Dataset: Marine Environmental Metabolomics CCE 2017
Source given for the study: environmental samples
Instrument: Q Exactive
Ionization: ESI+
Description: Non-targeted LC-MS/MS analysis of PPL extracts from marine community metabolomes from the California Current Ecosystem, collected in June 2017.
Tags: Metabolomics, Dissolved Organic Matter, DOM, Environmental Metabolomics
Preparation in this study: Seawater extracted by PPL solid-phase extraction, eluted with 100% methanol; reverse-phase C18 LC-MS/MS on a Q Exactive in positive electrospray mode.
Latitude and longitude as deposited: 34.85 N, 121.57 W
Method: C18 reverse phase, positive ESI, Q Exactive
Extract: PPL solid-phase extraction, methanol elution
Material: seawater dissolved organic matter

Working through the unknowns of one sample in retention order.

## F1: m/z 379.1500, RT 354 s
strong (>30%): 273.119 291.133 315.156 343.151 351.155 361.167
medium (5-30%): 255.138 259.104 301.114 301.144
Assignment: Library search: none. No confident formula. Neutral losses: CO to 351.155.

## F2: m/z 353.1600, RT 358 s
strong (>30%): 215.107 [C14H15O2+] 229.122 [C15H17O2+] 247.132 [C15H19O3+] 271.132 [C17H19O3+ loss of CH6O4] 275.128 [C16H19O4+ loss of C2H6O3] 289.143 [C17H21O4+ loss of CH2O2 + H2O] 307.154 [C17H23O5+ loss of CH2O2] 317.138 [C18H21O5+ loss of 2 H2O] 335.148 [C18H23O6+ loss of H2O] 353.159 [C18H25O7+ precursor]
Assignment: C18H25O7+; most likely C18H24O7 as [M+H]+. No structure assigned. Estimated probability 0.89.

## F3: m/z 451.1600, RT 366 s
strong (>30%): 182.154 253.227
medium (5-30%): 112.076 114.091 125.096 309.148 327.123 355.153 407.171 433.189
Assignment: Tentative composition C22H27O10+. This scan alone may not settle the call. Much of the strong signal is not assigned to this ion.

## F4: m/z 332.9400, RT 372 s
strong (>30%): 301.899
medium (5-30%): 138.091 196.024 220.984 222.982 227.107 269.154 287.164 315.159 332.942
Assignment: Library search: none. No confident formula. Neutral losses: CH5N to 301.899.

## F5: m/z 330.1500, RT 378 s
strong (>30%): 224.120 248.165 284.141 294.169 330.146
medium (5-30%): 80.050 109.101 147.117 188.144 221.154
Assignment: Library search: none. No confident formula. Fragments with one fitting formula: 147.117 C11H15+, 109.101 C8H13+, 80.050 C5H6N+.

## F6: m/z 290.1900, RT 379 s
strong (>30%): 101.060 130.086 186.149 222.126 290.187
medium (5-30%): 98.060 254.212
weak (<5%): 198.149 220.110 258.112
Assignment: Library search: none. No confident formula. Fragments with one fitting formula: 130.086 C6H12NO2+, 101.060 C5H9O2+, 98.060 C5H8NO+.

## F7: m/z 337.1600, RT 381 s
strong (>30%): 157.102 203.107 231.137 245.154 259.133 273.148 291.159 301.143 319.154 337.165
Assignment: Reads as calcium adduct ion (CaC13H31NO4S+). Estimated probability 0.67.

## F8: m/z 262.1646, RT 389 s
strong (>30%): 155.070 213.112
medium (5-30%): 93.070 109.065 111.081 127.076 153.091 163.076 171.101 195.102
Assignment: C12H24NO5+; most likely C12H20O5 as [M+NH4]+. No structure assigned. Much of the strong signal is not assigned to this ion.

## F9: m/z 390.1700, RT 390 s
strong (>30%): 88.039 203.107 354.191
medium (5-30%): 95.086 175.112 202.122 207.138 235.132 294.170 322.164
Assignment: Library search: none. No confident formula. Fragments with one fitting formula: 95.086 C7H11+, 88.039 C3H6NO2+.

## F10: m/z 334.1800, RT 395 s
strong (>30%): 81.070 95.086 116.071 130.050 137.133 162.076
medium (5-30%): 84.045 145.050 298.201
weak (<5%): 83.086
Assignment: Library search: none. No confident formula. Fragments with one fitting formula: 162.076 C6H12NO4+, 145.050 C6H9O4+, 137.133 C10H17+, 130.050 C5H8NO3+, 116.071 C5H10NO2+, 95.086 C7H11+, 84.045 C4H6NO+, 81.070 C6H9+. Often a marker: 84.045 (glutamate or glutamine fragment); isomers are possible.

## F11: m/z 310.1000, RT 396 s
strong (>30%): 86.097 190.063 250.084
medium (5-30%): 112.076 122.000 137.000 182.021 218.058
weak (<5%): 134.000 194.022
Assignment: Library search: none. No confident formula. Fragments with one fitting formula: 112.076 C6H10NO+, 86.097 C5H12N+. Often a marker: 86.097 (leucine or isoleucine immonium); isomers are possible.

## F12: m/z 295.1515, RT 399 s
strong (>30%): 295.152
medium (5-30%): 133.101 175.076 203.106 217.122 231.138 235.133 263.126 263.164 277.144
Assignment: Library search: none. No confident formula. Neutral losses: CH4O to 263.126. Fragments with one fitting formula: 133.101 C10H13+.

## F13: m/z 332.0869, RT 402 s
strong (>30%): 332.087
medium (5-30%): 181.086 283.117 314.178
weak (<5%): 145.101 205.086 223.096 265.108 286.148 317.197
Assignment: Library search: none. No confident formula.

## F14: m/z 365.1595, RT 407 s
strong (>30%): 199.112 [C14H15O+] 227.107 [C15H15O2+] 287.128 [C17H19O4+ loss of C2H6O3] 347.148 [C19H23O6+ loss of H2O] 347.186 365.159 [C19H25O7+ precursor]
medium (5-30%): 171.117 [C13H15+] 259.134 [C16H19O3+] 301.143 [C18H21O4+ loss of CH2O2 + H2O] 319.153 [C18H23O5+ loss of CH2O2]
Assignment: C19H25O7+; most likely C19H24O7 as [M+H]+. No structure assigned. Estimated probability 0.87.

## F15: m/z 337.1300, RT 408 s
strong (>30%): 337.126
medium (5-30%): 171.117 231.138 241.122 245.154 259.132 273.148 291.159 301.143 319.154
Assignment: Reads as calcium adduct ion (CaC14H26O5Na+). Estimated probability 0.69.

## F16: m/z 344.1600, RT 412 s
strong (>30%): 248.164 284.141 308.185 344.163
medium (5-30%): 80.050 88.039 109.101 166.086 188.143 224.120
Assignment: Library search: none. No confident formula. Fragments with one fitting formula: 109.101 C8H13+, 88.039 C3H6NO2+, 80.050 C5H6N+.

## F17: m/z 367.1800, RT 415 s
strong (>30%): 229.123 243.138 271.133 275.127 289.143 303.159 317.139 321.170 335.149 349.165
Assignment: Reads as calcium adduct ion (CaC18H31O5+). Estimated probability 0.50.

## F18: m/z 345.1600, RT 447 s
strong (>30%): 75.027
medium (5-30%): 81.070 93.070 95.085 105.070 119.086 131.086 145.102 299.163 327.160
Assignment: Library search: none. No confident formula. Fragments with one fitting formula: 145.102 C11H13+, 131.086 C10H11+, 119.086 C9H11+, 105.070 C8H9+, 95.085 C7H11+, 93.070 C7H9+, 81.070 C6H9+.

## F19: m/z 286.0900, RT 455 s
strong (>30%): 194.050 [C7H8N5S+ loss of C4H9Cl] 250.112 [C11H16N5S+ loss of HCl]
medium (5-30%): 182.050 [C6H8N5S+] 286.092 [C11H17ClN5S+ precursor]
Assignment: C11H17ClN5S+; most likely C11H16ClN5S as [M+H]+. No structure assigned. Estimated probability 0.74.

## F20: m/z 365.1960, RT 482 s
strong (>30%): 217.123 [C14H17O2+] 273.185 [C18H25O2+ loss of C2H4O4] 291.195 [C18H27O3+ loss of C2H2O3] 301.179 319.190 [C19H27O4+ loss of CH2O2] 347.186 [C20H27O5+ loss of H2O] 365.197 [C20H29O6+ precursor]
medium (5-30%): 139.075 [C8H11O2+] 147.117 [C11H15+] 283.168
Assignment: C20H29O6+; most likely C20H28O6 as [M+H]+. No structure assigned. Estimated probability 0.84.

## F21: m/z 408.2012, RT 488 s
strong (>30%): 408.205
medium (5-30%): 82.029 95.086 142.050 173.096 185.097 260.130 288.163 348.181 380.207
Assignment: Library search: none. No confident formula. Neutral losses: CO to 380.207, C2H4O2 to 348.181. Fragments with one fitting formula: 142.050 C6H8NO3+, 95.086 C7H11+, 82.029 C4H4NO+.

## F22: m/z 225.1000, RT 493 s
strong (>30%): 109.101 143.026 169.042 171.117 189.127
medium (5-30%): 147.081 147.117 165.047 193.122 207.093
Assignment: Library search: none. No confident formula. Fragments with one fitting formula: 109.101 C8H13+.

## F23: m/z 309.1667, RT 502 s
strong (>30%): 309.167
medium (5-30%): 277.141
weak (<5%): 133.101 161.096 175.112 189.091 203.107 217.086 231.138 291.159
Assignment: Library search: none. Ranked ion formulas (unconfirmed): C15H26NaO5+ 0.18. Neutral losses: CH4O to 277.141. Fragments with one fitting formula: 133.101 C10H13+.

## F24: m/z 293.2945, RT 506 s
strong (>30%): 81.070 [C6H9+] 95.086 [C7H11+] 293.295 [C19H37N2+ precursor]
medium (5-30%): 84.081 [C5H10N+] 140.143 [C9H18N+] 157.170 [C9H21N2+] 222.222 [C15H28N+ loss of C4H9N] 257.092 258.100 276.269 [C19H34N+ loss of NH3]
Assignment: C19H37N2+; most likely C19H36N2 as [M+H]+. No structure assigned. Estimated probability 0.85.

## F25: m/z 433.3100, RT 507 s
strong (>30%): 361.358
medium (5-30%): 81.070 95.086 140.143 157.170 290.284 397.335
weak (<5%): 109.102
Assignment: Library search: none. No confident formula. Neutral losses: HCl to 397.335. Fragments with one fitting formula: 157.170 C9H21N2+, 140.143 C9H18N+, 95.086 C7H11+, 81.070 C6H9+.

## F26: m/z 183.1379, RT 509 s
strong (>30%): 123.117 [C9H15+ loss of C2H4O2]
medium (5-30%): 81.070 [C6H9+] 113.964 121.101 [C9H13+ loss of C2H6O2] 127.075 [C7H11O2+ loss of C4H8] 131.974 147.117 [C11H15+ loss of 2 H2O] 165.128 [C11H17O+ loss of H2O] 183.138 [C11H19O2+ precursor]
weak (<5%): 105.070
Assignment: C11H19O2+; most likely C11H18O2 as [M+H]+. No structure assigned. Estimated probability 0.81.
Chance of each structure for C11H18O2 [M+H]+: CC1(C)CCCC2(C)OC(=O)CC12: 0.09; 6-(3-hexenyl)tetrahydro-2H-pyran-2-one, CCC=CCCC1CCCC(=O)O1: 0.07; not listed: 0.84

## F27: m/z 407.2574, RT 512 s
strong (>30%): 407.257 [C27H35O3+ precursor]
medium (5-30%): 95.049 [C6H7O+] 105.070 [C8H9+] 107.086 [C8H11+] 119.086 [C9H11+] 145.101 [C11H13+] 157.101 [C12H13+] 165.091 [C10H13O2+] 171.117 [C13H15+] 199.112 [C14H15O+]
Assignment: Tentative composition C27H35O3+. Estimated probability 0.84.

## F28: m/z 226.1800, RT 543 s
strong (>30%): 155.163 163.148 [C12H19+ loss of CH5NO2] 180.175 [C12H22N+ loss of CH2O2] 226.180 [C13H24NO2+ precursor]
medium (5-30%): 81.070 [C6H9+] 83.086 [C6H11+] 95.086 [C7H11+] 107.086 [C8H11+] 154.159 [C10H20N+ loss of C3H4O2] 209.210
Assignment: Tentative composition C13H24NO2+. Estimated probability 0.79.

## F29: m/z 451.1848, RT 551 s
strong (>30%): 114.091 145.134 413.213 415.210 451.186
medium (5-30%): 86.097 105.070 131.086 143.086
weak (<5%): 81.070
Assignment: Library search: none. No confident formula. Fragments with one fitting formula: 145.134 C7H17N2O+, 143.086 C11H11+, 131.086 C10H11+, 114.091 C6H12NO+, 105.070 C8H9+, 86.097 C5H12N+. Often a marker: 86.097 (leucine or isoleucine immonium); isomers are possible.

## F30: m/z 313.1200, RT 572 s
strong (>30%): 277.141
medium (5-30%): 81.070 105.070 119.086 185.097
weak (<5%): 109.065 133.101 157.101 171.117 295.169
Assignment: Ion formula C15H22O5P+; adduct and structure open. Possibly formed in the source. Much of the strong signal is not assigned to this ion.
